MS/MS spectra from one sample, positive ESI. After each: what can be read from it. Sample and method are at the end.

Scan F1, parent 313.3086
* 57.0704 398 = C4H9+
* 69.0702 536 = C5H9+
* 81.0700 975 = C6H9+
* 83.0856 474 = C6H11+
* 95.0855 999 = C7H11+
* 97.1013 464 = C7H13+
* 109.1014 627 = C8H13+
* 123.1170 360 = C9H15+ (loss of C11H26O2)
* 187.1118 600
* 269.1896 418
ID: C20H41O2+; most likely C20H40O2 as [M+H]+. No structure assigned. (p = 0.82). tR 5.3 min.

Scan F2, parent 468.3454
* 57.0704 284 = C4H9+
* 62.0605 602 = C2H8NO+
* 71.0858 292 = C5H11+
* 75.0443 333 = C3H7O2+
* 85.1013 193 = C6H13+
* 89.0598 999
* 98.9842 163 = H4O4P+
* 133.0862 559
* 177.1123 178
* 283.1747 285
ID: Tentatively the lipid LPE O-18:0 (C23H50NO6P, [M+H]+). (p = 0.57). tR 5.5 min.

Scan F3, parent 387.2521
* 81.0700 166 = C6H9+
* 95.0855 204 = C7H11+
* 109.1013 133 = C8H13+
* 126.0221 128
* 149.0962 174 = C10H13O+
* 165.0911 999 = C10H13O2+
* 203.1069 213 = C13H15O2+ (loss of C11H20O2)
* 205.1225 247 = C13H17O2+ (loss of C11H18O2)
* 371.2584 126
* 387.2510 180 = precursor
ID: C24H35O4+; most likely C24H34O4 as [M+H]+. No structure assigned. Class: Prenol lipids. (p = 0.90). tR 5.3 min.
Ranked candidates for C24H34O4 [M+H]+: 9'-Carboxy-alpha-tocotrienol, CC(=CCCC1(C)CCc2c(C)c(O)c(C)c(C)c2O1)CCC=C(C)C(=O)O 0.49 | CC(=CCCC1(C)CCc2cc(O)cc(C)c2O1)CCC=C(C)CCC(=O)O 0.07 | something else 0.44

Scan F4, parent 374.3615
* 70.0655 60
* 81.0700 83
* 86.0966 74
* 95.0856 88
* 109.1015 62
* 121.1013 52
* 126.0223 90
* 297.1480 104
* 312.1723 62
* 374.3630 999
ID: Low-mass fragments fit 121.1013 C9H13+, 109.1015 C8H13+, 95.0856 C7H11+, 86.0966 C5H12N+, 81.0700 C6H9+, 70.0655 C4H8N+. Often a marker: 86.0966 (leucine or isoleucine immonium), 70.0655 (proline immonium); isomers are possible. tR 3.0 min.

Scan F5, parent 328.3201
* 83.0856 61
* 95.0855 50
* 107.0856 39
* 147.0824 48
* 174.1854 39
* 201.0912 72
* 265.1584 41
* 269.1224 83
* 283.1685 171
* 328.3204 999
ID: Low-mass fragments fit 174.1854 C10H24NO+, 107.0856 C8H11+, 95.0855 C7H11+, 83.0856 C6H11+. tR 3.3 min.

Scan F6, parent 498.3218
* 98.0600 217 = C5H8NO+
* 108.0477 999 = C3H10NOS+
* 126.0220 379 = C2H8NO3S+
* 209.1324 187 = C16H17+
* 319.2414 345 = C24H31+ (loss of C3H17NO5S)
* 337.2518 618 = C24H33O+ (loss of C3H15NO4S)
* 338.2552 174
* 380.2944 453 = C26H38NO+ (loss of CH10O4S)
* 444.2932 284 = C27H42NO2S+ (loss of 3 H2O)
* 462.2663 194
ID: Tentatively CC(CCC(=O)NCCS(C)=O)C1CCC2C3C(O)CC4CC(O)CCC4(C)C3CC(O)C12C (C27H47NO5S, [M+H]+). Class: Steroids and steroid derivatives. (p = 0.68). tR 3.8 min.
Ranked candidates for C27H47NO5S [M+H]+: CC(CCC(=O)NCCS(C)=O)C1CCC2C3C(O)CC4CC(O)CCC4(C)C3CC(O)C12C 0.68 | something else 0.32

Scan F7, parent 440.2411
* 60.0812 35
* 86.0965 168 = C5H12N+
* 104.1070 620 = C5H14NO+
* 105.1104 27
* 125.0000 52 = C2H6O4P+
* 126.0222 33
* 184.0736 999 = C5H15NO4P+
* 185.0772 56
* 422.2309 22
* 440.2407 103 = precursor
ID: Tentatively the lipid PC 11:0 (C19H38NO8P, [M+H]+). (p = 0.94). tR 3.0 min.

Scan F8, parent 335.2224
* 81.0701 716 = C6H9+
* 91.0542 593 = C7H7+
* 93.0699 651 = C7H9+
* 95.0855 593 = C7H11+
* 105.0700 547 = C8H9+
* 107.0855 537 = C8H11+
* 109.1012 677 = C8H13+
* 123.1171 621 = C9H15+
* 133.1015 519 = C10H13+
* 301.2155 999
ID: The ion is C20H31O4+. (p = 0.99). tR 5.3 min.

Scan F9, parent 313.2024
* 81.0700 260 = C6H9+
* 95.0866 219 = C7H11+
* 109.1013 183 = C8H13+
* 111.0441 165 = C6H7O2+
* 119.0859 164 = C9H11+ (loss of C8H18O5)
* 137.0599 999 = C8H9O2+ (loss of C9H20O3)
* 269.1899 265
* 277.1839 541
* 278.1823 166
* 295.1949 234
ID: Best ion formula, uncertain: C17H29O5+. (p = 0.80). tR 4.5 min.

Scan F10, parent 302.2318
* 72.0446 163 = C3H6NO+
* 88.0756 38
* 114.0551 63 = C5H8NO2+ (loss of C11H24O2)
* 124.0758 79 = C7H10NO+ (loss of C9H22O3)
* 132.0657 999 = C5H10NO3+ (loss of C11H22O)
* 133.0696 48
* 137.0599 265 = C8H9O2+ (loss of C8H23NO2)
* 148.0758 102 = C9H10NO+ (loss of C7H22O3)
* 180.1019 339
* 302.2320 65 = precursor
ID: Best ion formula, uncertain: C16H32NO4+. This ion alone may not settle the call. (p = 0.79). tR 3.9 min.

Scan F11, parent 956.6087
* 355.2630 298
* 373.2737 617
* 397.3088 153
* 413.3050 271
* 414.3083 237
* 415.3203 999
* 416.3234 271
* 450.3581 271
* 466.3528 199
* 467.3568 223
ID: No annotation. tR 4.4 min.

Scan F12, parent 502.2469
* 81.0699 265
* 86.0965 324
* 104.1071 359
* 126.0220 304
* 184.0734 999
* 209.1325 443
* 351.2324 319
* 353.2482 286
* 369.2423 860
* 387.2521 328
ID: Low-mass fragments fit 104.1071 C5H14NO+, 86.0965 C5H12N+, 81.0699 C6H9+. Often a marker: 104.1071 (choline); isomers are possible. tR 3.5 min.

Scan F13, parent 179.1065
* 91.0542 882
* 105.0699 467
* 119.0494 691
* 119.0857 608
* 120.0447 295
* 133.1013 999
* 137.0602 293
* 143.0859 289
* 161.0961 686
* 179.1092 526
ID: Losses from the precursor: H2O to 161.0961, C3H6 to 137.0602, CH2O2 to 133.1013, C2H4O2 to 119.0857. Low-mass fragments fit 133.1013 C10H13+, 119.0857 C9H11+, 105.0699 C8H9+, 91.0542 C7H7+. Often a marker: 91.0542 (benzyl or tropylium); isomers are possible. tR 3.5 min.

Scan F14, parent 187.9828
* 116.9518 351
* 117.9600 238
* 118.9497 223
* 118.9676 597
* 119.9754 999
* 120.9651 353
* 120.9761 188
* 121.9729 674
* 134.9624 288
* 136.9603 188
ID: Reads as inorganic or metal-containing ion. (p = 0.80). tR 7.8 min.

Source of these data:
Organism: Mus musculus
MS platform: Q-Exactive
Preparation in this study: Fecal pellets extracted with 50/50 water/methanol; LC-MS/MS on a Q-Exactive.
This injection: material: feces; dose: 4 weeks; extract: 50/50 water/methanol; time: collection 4; medium: high-fat diet; latitude and longitude as deposited: 32.84 N, 117.26 W; setting: On counter; cage: 11; treatment: room air control; genotype: LDLR knockout
Project: Mouse Fecal Metabolites
